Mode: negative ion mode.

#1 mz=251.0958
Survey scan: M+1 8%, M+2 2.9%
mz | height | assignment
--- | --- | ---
120.9602 | 100.0 | C2HO4S- (C8H18O lost)
251.0960 | 64.7 | precursor
79.9571 | 14.4 | 
76.9700 | 9.9 | CHO2S- (C9H18O3 lost)
131.9442 | 2.0 | 
Interpretation: [M-H]- of C10H20O5S; a weak lead is 2-octoxy-2-oxoethanesulfonic acid, CCCCCCCCOC(=O)CS(=O)(=O)O or something close to it. Likely class: Organic sulfonic acids and derivatives. Retention 2512 s.
Candidates for C10H20O5S [M-H]-, with the chance of each: 2-octoxy-2-oxoethanesulfonic acid, CCCCCCCCOC(=O)CS(=O)(=O)O 0.29; 2-(6-methylheptoxy)-2-oxoethanesulfonic acid, CC(C)CCCCCOC(=O)CS(=O)(=O)O 0.06; CCCCC(CC)COC(=O)CS(=O)(=O)O (in silico) 0.05; not listed 0.60

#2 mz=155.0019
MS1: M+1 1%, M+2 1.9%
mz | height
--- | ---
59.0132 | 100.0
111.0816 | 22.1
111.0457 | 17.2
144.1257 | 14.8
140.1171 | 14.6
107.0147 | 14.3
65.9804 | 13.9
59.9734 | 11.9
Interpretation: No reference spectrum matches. Formula: undetermined. Retention 2434 s.

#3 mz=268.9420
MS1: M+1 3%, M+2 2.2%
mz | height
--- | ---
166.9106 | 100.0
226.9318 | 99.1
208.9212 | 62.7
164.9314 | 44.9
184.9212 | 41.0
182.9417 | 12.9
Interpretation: Likely inorganic or metal-containing ion. Retention 2119 s.

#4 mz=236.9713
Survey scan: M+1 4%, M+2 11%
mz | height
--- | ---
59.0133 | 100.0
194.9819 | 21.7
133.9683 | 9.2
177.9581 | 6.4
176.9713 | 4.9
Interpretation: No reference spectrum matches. Ranked ion formulas (unconfirmed): C6H5O8S-, score 0.75. The first would be C6H6O8S as [M-H]-. Low-mass fragments fit 59.0133 C2H3O2-. Retention 2097 s.

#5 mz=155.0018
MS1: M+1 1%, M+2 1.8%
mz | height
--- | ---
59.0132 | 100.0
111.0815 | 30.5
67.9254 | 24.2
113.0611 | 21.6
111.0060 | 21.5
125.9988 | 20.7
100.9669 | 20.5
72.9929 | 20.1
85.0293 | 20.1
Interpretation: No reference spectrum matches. Formula: undetermined. Retention 2169 s.

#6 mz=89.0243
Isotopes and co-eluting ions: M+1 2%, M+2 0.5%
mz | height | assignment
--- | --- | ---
89.0243 | 100.0 | precursor
59.0133 | 62.3 | C2H3O2- (CH2O lost)
60.9926 | 32.6 | CHO3- (C2H4 lost)
76.0667 | 2.6 | 
56.0283 | 2.6 | 
63.9279 | 2.4 | 
85.9710 | 2.2 | 
Interpretation: C3H5O3-; most likely C3H6O3 as [M-H]-. No structure assigned. A better scan would help confirm this. Retention 2439 s.
Candidates for C3H6O3 [M-H]-, with the chance of each: 3-hydroxypropionic acid, O=C(O)CCO 0.44; Dihydroxyacetone, O=C(CO)CO 0.12; oxetane-2,2-diol, OC1(O)CCO1 0.03; not listed 0.41

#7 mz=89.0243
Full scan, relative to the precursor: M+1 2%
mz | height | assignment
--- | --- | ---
89.0243 | 100.0 | precursor
59.0133 | 59.1 | C2H3O2- (CH2O lost)
60.9926 | 34.7 | CHO3- (C2H4 lost)
76.0764 | 2.9 | 
51.9225 | 2.4 | 
Interpretation: C3H5O3-; most likely C3H6O3 as [M-H]-. No structure assigned. Retention 2325 s.
Candidates for C3H6O3 [M-H]-, with the chance of each: 3-hydroxypropionic acid, O=C(O)CCO 0.49; Dihydroxyacetone, O=C(CO)CO 0.14; oxetane-2,2-diol, OC1(O)CCO1 0.03; not listed 0.34

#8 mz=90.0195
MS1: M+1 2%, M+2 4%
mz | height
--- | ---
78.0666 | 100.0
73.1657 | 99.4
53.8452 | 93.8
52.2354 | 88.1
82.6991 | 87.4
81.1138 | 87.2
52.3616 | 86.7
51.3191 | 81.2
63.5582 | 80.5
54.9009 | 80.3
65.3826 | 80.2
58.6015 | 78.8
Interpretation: Ion formula probably C2H4NO3-. Much of the strong signal is not assigned to this ion. Retention 2492 s.

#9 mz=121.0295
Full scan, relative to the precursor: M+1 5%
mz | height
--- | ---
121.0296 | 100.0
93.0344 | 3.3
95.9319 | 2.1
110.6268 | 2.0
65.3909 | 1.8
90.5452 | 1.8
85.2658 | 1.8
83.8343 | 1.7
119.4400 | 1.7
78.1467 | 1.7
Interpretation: Ion formula C7H5O2-; adduct and structure open. A better scan would help confirm this. Retention 2494 s.

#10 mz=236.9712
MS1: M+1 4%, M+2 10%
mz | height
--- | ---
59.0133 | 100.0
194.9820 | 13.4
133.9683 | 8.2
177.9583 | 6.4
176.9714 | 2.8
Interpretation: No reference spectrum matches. Ranked ion formulas (unconfirmed): C6H5O8S-, score 0.89. The first would be C6H6O8S as [M-H]-. Low-mass fragments fit 59.0133 C2H3O2-. Retention 2195 s.

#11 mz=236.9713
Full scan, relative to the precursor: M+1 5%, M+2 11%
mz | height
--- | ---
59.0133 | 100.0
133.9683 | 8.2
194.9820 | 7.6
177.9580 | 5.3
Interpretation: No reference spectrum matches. Ranked ion formulas (unconfirmed): C6H5O8S-, score 0.86. The first would be C6H6O8S as [M-H]-. Low-mass fragments fit 59.0133 C2H3O2-. Retention 2315 s.

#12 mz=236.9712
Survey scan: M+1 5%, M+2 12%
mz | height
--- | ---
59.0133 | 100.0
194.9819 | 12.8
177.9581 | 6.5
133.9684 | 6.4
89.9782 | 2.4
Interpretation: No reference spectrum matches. Ranked ion formulas (unconfirmed): C6H5O8S-, score 0.76. The first would be C6H6O8S as [M-H]-. Low-mass fragments fit 59.0133 C2H3O2-. Retention 2255 s.

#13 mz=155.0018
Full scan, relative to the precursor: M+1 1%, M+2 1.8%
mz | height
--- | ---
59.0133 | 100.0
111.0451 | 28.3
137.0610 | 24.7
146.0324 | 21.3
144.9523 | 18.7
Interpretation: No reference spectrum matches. Formula: undetermined. Retention 2237 s.

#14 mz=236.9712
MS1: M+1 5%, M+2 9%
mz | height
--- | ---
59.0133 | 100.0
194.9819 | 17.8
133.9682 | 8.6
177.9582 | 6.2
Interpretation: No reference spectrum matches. Ranked ion formulas (unconfirmed): C6H5O8S-, score 0.82. The first would be C6H6O8S as [M-H]-. Low-mass fragments fit 59.0133 C2H3O2-. Retention 2127 s.

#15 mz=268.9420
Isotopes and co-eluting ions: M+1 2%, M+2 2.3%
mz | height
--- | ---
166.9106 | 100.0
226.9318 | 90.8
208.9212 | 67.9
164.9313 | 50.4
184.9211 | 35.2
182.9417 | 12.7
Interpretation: Likely inorganic or metal-containing ion. Retention 2436 s.

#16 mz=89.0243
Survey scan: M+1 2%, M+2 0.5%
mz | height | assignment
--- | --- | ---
89.0243 | 100.0 | precursor
59.0133 | 68.1 | C2H3O2- (CH2O lost)
60.9926 | 36.8 | CHO3- (C2H4 lost)
54.9279 | 2.3 | 
67.0200 | 2.1 | 
Interpretation: Ion formula probably C3H5O3-. Retention 2242 s.

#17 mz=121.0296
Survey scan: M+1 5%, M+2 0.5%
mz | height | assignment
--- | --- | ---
121.0296 | 100.0 | precursor
93.0345 | 7.4 | C6H5O- (CO lost)
105.0863 | 1.4 | 
59.0364 | 1.0 | 
50.0311 | 1.0 | 
Interpretation: C7H5O2-; most likely C7H6O2 as [M-H]-. No structure assigned. Retention 2336 s.
Candidates for C7H6O2 [M-H]-, with the chance of each: 3-Hydroxybenzaldehyde, O=Cc1cccc(O)c1 0.30; 2-hydroxy-4-methylidenecyclohexa-2,5-dien-1-one, C=C1C=CC(=O)C(O)=C1 0.06; 2-Hydroxybenzaldehyde, O=Cc1ccccc1O 0.03; not listed 0.61

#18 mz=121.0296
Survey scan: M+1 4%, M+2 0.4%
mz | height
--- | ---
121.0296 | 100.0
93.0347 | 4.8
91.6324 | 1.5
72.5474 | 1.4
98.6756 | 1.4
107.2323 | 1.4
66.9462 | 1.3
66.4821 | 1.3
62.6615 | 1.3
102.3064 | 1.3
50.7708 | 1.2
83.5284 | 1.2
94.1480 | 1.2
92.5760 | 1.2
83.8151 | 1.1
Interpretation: Ion formula C7H5O2-; adduct and structure open. A better scan would help confirm this. Retention 2343 s.

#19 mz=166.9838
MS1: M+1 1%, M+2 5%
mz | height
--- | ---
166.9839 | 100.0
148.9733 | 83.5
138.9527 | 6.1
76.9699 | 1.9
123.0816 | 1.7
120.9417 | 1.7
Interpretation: Probably not a sample metabolite as such: iron adduct ion, FeC3H11O2S-. A better scan would help confirm this. Retention 2188 s.

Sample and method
Organism or sample type: Mus musculus
MS platform: Thermo Exactive Plus Orbitrap
Preparation in this study: BMDMs stimulated 9 h, harvested in cold saline; three-phase chloroform/methanol/water extraction, aqueous phase dried; HILIC amide column, Q Exactive Orbitrap, positive and negative mode, data-dependent MS2.
Run details: treatment: medium control (no LPS, complete medium); time: 9 h; genotype: wild type; method: HILIC, negative mode; material: bone marrow-derived macrophages
Title: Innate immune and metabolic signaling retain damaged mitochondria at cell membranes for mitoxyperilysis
